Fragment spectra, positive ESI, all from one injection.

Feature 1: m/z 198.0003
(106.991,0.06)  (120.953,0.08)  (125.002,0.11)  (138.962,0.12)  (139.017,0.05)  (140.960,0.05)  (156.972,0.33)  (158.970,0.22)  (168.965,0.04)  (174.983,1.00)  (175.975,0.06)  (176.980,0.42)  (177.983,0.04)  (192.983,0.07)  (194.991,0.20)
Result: Likely inorganic or metal-containing ion. (p = 0.80). Retention 240 s.

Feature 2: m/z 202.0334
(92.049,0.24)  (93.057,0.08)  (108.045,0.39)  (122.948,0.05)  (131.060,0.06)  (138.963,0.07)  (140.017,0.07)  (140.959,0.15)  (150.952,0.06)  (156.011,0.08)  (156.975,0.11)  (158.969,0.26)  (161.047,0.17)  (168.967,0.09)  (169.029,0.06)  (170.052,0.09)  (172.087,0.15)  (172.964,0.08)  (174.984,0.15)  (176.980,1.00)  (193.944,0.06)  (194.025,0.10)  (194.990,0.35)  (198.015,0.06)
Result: Likely inorganic or metal-containing ion. (p = 0.80). Retention 231 s.

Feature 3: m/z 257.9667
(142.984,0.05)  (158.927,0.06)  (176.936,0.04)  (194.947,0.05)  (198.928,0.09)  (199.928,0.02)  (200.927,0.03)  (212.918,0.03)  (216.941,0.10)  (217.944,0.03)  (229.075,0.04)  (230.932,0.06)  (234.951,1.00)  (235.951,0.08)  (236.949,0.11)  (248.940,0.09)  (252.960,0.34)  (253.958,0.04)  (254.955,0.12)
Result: Likely inorganic or metal-containing ion. (p = 0.80). Retention 221 s.

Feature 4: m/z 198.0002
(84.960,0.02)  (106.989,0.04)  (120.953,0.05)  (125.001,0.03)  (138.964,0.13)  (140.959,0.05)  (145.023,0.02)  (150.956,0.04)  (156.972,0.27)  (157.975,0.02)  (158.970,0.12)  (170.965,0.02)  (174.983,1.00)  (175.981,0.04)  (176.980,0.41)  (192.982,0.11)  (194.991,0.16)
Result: Likely inorganic or metal-containing ion. (p = 0.80). Retention 245 s.

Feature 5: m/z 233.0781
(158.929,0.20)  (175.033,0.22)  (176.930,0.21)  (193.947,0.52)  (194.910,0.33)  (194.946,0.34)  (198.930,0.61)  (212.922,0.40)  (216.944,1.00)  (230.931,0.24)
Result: Likely inorganic or metal-containing ion. (p = 0.80). Retention 222 s.

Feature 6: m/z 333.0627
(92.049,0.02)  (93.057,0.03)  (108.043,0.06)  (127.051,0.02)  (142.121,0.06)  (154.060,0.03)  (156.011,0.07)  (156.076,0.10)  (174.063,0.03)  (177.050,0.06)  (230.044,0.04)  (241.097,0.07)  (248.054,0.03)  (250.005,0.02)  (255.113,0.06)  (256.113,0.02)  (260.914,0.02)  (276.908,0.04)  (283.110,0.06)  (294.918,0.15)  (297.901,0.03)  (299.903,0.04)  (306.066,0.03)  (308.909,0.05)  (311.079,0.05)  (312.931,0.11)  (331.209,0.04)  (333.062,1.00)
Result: Composition C12H14N4NaO4S+; not identified further. Retention 232 s.

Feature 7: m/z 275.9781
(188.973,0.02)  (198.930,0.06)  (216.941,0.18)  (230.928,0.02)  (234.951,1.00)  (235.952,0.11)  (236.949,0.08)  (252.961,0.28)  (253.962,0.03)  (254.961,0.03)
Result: Likely inorganic or metal-containing ion. (p = 0.80). Retention 238 s.

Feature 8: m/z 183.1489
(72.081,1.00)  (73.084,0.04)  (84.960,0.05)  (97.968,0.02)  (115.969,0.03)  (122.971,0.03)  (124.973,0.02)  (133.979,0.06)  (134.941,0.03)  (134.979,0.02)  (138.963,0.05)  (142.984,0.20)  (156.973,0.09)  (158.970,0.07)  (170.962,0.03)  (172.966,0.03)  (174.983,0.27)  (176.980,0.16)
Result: Best ion formula, uncertain: C10H19N2O+. (p = 0.80). Retention 219 s.
Fragment ions: 72.081 C4H10N+

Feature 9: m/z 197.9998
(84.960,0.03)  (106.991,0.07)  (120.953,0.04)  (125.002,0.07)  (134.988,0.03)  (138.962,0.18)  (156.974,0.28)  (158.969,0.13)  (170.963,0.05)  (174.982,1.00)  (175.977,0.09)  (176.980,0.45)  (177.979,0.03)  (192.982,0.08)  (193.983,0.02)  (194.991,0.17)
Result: Likely inorganic or metal-containing ion. (p = 0.80). Retention 235 s.

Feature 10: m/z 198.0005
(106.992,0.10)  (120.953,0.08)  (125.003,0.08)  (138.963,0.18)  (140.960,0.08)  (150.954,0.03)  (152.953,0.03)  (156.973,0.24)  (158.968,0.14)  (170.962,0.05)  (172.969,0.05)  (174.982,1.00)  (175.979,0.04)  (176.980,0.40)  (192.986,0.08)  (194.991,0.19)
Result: Likely inorganic or metal-containing ion. (p = 0.80). Retention 242 s.

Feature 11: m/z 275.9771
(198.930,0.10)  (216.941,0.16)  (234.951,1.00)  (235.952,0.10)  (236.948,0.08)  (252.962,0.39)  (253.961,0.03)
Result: Likely inorganic or metal-containing ion. (p = 0.80). Retention 203 s.

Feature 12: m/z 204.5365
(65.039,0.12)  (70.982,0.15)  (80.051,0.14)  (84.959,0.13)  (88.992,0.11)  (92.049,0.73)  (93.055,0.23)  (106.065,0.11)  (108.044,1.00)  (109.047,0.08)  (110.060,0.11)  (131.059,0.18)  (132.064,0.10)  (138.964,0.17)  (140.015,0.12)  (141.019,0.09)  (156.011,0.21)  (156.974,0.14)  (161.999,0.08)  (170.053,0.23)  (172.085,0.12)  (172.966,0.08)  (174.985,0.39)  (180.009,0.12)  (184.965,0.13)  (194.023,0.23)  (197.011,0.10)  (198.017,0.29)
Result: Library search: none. No confident formula. Retention 233 s.

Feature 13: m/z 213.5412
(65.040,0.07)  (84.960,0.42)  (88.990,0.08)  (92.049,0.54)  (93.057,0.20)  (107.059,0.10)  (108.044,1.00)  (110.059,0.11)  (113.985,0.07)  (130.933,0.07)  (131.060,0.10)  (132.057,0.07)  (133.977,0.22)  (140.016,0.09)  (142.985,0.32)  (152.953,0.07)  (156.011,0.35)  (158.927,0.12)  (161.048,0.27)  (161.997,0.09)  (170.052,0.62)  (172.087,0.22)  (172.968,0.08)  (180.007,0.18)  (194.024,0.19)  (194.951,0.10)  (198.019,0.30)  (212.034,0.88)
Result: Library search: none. No confident formula. Retention 232 s.

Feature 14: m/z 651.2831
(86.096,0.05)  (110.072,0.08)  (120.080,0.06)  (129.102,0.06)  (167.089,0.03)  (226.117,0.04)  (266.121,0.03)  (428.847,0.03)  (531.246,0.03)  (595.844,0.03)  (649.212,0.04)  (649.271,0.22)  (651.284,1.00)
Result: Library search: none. No confident formula. Fragments with one fitting formula: 120.080 C8H10N+, 86.096 C5H12N+. Retention 215 s.

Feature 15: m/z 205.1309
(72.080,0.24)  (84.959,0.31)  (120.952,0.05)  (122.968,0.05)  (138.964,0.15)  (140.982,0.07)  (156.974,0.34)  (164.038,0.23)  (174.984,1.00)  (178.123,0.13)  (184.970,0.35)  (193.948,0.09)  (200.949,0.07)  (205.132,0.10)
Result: Likely inorganic or metal-containing ion. (p = 0.80). Retention 217 s.

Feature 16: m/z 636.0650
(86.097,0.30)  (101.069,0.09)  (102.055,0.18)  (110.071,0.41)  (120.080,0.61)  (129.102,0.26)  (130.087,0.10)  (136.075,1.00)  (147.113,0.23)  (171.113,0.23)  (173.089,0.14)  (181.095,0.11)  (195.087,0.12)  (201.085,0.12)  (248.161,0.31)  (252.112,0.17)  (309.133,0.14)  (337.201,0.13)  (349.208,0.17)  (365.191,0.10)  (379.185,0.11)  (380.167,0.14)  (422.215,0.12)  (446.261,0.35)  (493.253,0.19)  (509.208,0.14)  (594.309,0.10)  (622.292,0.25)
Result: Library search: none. No confident formula. Fragments with one fitting formula: 120.080 C8H10N+, 110.071 C5H8N3+, 102.055 C4H8NO2+, 86.097 C5H12N+. Retention 241 s.

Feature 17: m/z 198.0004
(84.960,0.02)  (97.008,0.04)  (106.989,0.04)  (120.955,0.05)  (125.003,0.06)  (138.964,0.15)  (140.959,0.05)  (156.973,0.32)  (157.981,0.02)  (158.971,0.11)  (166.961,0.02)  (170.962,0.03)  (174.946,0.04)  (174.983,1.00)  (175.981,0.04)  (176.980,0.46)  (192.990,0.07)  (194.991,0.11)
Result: Likely inorganic or metal-containing ion. (p = 0.80). Retention 224 s.

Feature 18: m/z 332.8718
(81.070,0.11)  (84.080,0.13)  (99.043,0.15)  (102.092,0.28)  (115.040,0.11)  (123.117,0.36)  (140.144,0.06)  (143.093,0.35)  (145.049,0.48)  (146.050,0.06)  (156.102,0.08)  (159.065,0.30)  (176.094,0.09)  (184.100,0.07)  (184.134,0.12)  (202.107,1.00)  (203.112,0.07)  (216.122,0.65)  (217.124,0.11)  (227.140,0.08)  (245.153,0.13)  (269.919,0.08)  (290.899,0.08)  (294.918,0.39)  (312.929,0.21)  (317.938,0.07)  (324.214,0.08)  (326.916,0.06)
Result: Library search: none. No confident formula. Fragments with one fitting formula: 123.117 C9H15+, 102.092 C5H12NO+, 84.080 C5H10N+, 81.070 C6H9+. Retention 205 s.

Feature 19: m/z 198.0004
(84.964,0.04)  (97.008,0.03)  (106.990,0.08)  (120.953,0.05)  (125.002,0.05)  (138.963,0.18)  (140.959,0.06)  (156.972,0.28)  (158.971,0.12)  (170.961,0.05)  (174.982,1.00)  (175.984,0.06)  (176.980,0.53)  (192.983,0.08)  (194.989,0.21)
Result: Likely inorganic or metal-containing ion. (p = 0.80). Retention 243 s.

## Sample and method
Organism or sample type: Mus musculus
Mass spectrometer: impact
Preparation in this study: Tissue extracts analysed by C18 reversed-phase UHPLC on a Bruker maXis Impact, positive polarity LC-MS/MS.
Material: vagina
Method: C18 RP-UHPLC positive maXis Impact
Treatment: Candida colonization
